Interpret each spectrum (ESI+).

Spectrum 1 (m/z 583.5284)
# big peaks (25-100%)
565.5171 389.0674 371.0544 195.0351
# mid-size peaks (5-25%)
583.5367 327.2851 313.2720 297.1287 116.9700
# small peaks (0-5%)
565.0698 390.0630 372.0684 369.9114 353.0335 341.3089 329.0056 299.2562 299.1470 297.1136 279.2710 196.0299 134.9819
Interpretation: Best ion formula, uncertain: C36H71O5+. Eluted at 496 s.

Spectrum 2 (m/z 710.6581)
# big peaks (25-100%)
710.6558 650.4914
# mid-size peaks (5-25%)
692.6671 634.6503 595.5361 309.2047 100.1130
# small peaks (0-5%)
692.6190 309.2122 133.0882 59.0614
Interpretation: Small ions: 100.1130 C6H14N+, 59.0614 C2H7N2+. No confident formula. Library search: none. Eluted at 527 s.

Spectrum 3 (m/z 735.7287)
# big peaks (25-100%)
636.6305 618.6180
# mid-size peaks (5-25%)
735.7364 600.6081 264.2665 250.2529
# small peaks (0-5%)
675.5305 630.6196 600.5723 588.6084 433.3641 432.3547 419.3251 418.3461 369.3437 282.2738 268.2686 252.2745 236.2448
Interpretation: Candidate ion formulas, none certain: C47H95N2O3+ (44% of fragment height). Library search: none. Eluted at 528 s.

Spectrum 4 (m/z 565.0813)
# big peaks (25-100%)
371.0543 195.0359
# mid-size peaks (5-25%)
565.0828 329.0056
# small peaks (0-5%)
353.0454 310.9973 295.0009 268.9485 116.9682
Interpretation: Candidate ion formulas, none certain: C27H22N2O8PS+ (100% of fragment height). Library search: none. Eluted at 511 s.

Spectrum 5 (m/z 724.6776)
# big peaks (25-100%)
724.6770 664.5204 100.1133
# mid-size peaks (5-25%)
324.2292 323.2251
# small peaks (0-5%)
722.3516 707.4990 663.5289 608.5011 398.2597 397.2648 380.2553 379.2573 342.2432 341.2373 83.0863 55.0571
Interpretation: Small ions: 100.1133 C6H14N+, 83.0863 C6H11+. No confident formula. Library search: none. Eluted at 533 s.

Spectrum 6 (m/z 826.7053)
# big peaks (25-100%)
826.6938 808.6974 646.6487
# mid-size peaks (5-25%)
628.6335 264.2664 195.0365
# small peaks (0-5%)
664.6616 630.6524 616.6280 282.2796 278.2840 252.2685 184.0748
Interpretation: Best ion formula, uncertain: C49H96NO8+. A better scan would help confirm this. Eluted at 517 s.

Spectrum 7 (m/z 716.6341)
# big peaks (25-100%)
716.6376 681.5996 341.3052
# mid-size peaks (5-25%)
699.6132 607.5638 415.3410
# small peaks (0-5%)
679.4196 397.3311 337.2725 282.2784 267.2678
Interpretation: [M+NH4]+ of C42H82O7; a weak lead is CCCCCCCCCCCCCCCCCC(=O)OCC(O)COCC(CO)OC(=O)CCCCCCCCCCCCCCCCC or something close to it. Likely class: Glycerolipids. Eluted at 503 s.
Possible structures for C42H82O7 [M+NH4]+ (probability): CCCCCCCCCCCCCCCCCC(=O)OCC(O)COCC(O)COC(=O)CCCCCCCCCCCCCCCCC, p=12%; CCCCCCCCCCCCCCCCCC(=O)OCC(COCC(O)CO)OC(=O)CCCCCCCCCCCCCCCCC, p=7%; CCCCCCCCCCCCCCCCCC(=O)OC(CO)COCC(CO)OC(=O)CCCCCCCCCCCCCCCCC, p=6%; CCCCCCCCCCCCCCCCCC(=O)OCC(O)COCC(CO)OC(=O)CCCCCCCCCCCCCCCCC, p=4%; CCCCCCCCCCCCCCCCCC(=O)OCC(COC(=O)CCCCCCCCCCCCCCCCC)OCC(O)CO (in silico), p=3%; not listed, p=68%
Peaks: m/z 716.6376 C42H86NO7+ (precursor); m/z 699.6132 C42H83O7+ loss of NH3; m/z 681.5996 C42H81O6+ loss of H2O + NH3; m/z 607.5638 C39H75O4+ loss of C3H11NO3; m/z 415.3410 C24H47O5+; m/z 341.3052 C21H41O3+

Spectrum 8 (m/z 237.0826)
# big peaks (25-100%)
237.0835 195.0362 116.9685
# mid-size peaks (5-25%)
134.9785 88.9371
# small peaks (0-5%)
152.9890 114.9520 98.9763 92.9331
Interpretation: Probably not a sample metabolite as such: calcium adduct ion, CaC8H21O3S+. Eluted at 529 s.

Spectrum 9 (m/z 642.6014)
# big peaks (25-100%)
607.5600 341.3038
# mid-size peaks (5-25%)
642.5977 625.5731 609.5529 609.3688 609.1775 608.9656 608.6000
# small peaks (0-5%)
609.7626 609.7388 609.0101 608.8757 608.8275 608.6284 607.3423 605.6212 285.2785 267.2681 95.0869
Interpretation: Ion formula C39H80NO5+; adduct and structure open. A better scan would help confirm this. Eluted at 541 s.

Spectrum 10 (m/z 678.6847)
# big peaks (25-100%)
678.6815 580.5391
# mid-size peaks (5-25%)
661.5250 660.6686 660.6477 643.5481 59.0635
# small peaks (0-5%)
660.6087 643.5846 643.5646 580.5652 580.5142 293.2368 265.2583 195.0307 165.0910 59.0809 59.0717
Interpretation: Reads as inorganic or metal-containing ion. A better scan would help confirm this. Eluted at 532 s.

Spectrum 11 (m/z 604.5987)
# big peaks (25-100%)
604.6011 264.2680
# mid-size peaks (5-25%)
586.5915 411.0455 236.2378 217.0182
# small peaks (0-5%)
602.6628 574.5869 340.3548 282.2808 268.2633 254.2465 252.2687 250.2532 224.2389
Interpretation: Best ion formula, uncertain: C40H78NO2+. Likely class: Sphingolipids. Eluted at 514 s.
Peaks: m/z 604.6011 C40H78NO2+ (precursor); m/z 586.5915 C40H76NO+ loss of H2O; m/z 282.2808 C18H36NO+; m/z 264.2680 C18H34N+; m/z 252.2687 C17H34N+; m/z 250.2532 C17H32N+; m/z 236.2378 C16H30N+

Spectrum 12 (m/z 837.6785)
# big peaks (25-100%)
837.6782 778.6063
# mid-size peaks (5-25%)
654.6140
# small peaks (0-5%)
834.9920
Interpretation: Probably SM 42:1;O2, C47H95N2O6P, as [M+Na]+. Eluted at 499 s.
Peaks: m/z 837.6782 C47H95N2NaO6P+ (precursor); m/z 778.6063 C44H86NNaO6P+ loss of C3H9N

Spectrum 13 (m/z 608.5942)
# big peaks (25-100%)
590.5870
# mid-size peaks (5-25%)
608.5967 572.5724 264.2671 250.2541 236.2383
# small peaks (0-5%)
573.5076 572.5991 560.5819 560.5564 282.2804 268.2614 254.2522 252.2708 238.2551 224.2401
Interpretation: A weak lead: Cer 39:1;O2, C39H77NO3, [M+H]+. Eluted at 498 s.
Peaks: m/z 608.5967 C39H78NO3+ (precursor); m/z 590.5870 C39H76NO2+ loss of H2O; m/z 264.2671 C18H34N+; m/z 250.2541 C17H32N+; m/z 236.2383 C16H30N+

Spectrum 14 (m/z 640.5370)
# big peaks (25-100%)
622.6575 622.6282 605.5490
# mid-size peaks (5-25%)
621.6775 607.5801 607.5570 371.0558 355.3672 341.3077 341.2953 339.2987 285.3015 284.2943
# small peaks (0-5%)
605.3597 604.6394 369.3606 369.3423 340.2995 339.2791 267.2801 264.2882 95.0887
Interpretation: Reads as inorganic or metal-containing ion. A better scan would help confirm this. Eluted at 534 s.

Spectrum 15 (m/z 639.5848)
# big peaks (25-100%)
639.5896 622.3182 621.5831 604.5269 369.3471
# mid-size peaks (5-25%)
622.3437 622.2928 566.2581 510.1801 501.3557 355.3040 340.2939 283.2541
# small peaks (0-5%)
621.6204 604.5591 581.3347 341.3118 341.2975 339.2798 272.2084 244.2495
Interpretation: Ion formula C40H79O5+; adduct and structure open. A better scan would help confirm this. Eluted at 549 s.

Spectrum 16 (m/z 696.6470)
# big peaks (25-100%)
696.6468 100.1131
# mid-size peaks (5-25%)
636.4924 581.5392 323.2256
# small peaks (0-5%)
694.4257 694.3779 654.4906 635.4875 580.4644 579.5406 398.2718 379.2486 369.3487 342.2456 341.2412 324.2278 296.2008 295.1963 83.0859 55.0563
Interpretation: Best ion formula, uncertain: C43H86NO5+. Eluted at 509 s.
Possible structures for C43H85NO5 [M+H]+ (probability): CC(C)CCC(COC(=O)CCCCCCCC(CCCCCCCC(=O)OCC(CCC(C)C)C(C)C)OCCCCN(C)C)C(C)C, p=12%; CCCCCCCCCCCCCCCCCC(=O)OCC(COCCN(CC)CC)OC(=O)CCCCCCCCCCCCCCC (in silico), p=4%; not listed, p=84%
Peaks: m/z 696.6468 C43H86NO5+ (precursor); m/z 100.1131 C6H14N+; m/z 83.0859 C6H11+

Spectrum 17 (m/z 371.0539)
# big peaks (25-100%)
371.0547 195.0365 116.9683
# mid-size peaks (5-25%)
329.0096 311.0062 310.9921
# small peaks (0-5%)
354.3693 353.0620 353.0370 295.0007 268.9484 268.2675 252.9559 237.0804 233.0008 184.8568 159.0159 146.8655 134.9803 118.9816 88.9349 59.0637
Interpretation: Reads as metal adduct ion. A better scan would help confirm this. Eluted at 493 s.

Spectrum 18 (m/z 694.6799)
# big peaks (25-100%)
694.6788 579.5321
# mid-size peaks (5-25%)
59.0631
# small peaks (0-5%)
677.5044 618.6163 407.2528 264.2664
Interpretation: Reads as inorganic or metal-containing ion. Eluted at 525 s.

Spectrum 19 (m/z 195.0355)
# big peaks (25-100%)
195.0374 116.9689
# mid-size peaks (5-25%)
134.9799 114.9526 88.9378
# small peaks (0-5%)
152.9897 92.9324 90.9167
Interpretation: Reads as inorganic or metal-containing ion. Eluted at 529 s.

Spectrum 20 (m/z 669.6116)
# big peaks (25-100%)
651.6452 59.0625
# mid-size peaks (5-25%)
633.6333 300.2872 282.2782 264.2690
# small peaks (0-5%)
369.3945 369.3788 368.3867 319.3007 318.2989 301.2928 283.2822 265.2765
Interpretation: Ion formula C40H81N2O5+; adduct and structure open. Another ion of the same compound would help confirm this. Eluted at 525 s.

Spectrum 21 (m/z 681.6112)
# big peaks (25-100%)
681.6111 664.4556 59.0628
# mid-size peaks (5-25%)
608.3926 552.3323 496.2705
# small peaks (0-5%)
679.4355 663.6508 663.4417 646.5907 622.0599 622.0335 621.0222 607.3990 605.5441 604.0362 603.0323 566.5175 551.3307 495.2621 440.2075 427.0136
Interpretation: Ion formula C41H81N2O5+; adduct and structure open. Another ion of the same compound would help confirm this. Eluted at 520 s.

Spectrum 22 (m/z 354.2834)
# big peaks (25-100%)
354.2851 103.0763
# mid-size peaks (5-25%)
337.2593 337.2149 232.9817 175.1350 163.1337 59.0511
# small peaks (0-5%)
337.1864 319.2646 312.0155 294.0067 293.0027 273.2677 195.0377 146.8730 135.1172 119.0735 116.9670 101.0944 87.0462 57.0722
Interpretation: Best ion formula, uncertain: C17H40NO6+. Likely class: Organooxygen compounds. Eluted at 529 s.
Peaks: m/z 354.2851 C17H40NO6+ (precursor); m/z 337.2593 C17H37O6+ loss of NH3; m/z 175.1350 C12H17N+•; m/z 163.1337 C8H19O3+ loss of C9H21NO3; m/z 135.1172 C10H15+; m/z 103.0763 C5H11O2+

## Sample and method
Species: Homo sapiens
Material: fasted plasma
Method: positive mode QTOF
Clinical group: healthy control
Study: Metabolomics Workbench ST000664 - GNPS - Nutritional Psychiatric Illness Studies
